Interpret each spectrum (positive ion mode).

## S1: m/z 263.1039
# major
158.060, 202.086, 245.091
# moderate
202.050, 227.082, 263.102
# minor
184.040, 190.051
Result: Ion C13H15N2O4+, likely [M+H]+ of C13H14N2O4; structure open. tR 1443 s.

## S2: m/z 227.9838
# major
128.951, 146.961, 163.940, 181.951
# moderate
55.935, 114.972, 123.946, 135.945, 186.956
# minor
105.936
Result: Reads as inorganic or metal-containing ion. Confidence 0.80. tR 1443 s.

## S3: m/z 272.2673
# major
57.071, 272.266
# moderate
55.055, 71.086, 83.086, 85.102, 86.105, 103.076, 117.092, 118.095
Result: Ion C17H35O2+, likely [M+H]+ of C17H34O2; structure open. What was isolated is the M+1 isotope of that ion. Confidence 0.88. tR 1444 s.

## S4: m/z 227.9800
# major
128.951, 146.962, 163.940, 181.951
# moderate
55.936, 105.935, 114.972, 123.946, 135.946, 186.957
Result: Reads as inorganic or metal-containing ion. Confidence 0.80. tR 1444 s.

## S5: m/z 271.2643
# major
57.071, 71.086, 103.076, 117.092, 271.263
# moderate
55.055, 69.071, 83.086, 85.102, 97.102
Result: Low-mass fragments fit 117.092 C6H13O2+, 103.076 C5H11O2+, 97.102 C7H13+, 85.102 C6H13+, 83.086 C6H11+, 71.086 C5H11+. Formula: undetermined. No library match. tR 1445 s.

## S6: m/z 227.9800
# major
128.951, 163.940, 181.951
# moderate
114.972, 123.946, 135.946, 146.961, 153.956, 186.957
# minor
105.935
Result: Reads as inorganic or metal-containing ion. Confidence 0.80. tR 1446 s.

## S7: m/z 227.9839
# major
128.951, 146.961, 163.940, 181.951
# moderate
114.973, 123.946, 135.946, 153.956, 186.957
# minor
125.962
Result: Reads as inorganic or metal-containing ion. Confidence 0.80. tR 1447 s.

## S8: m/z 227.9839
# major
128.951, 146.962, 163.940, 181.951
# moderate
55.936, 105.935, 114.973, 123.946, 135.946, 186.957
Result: Reads as inorganic or metal-containing ion. Confidence 0.80. tR 1449 s.

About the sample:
Source: Streptomyces coelicolor
MS platform: Diones UltiMate 3000
Preparation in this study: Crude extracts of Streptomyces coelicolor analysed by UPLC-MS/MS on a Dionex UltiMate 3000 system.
Data set: Streptomyces data August 2019
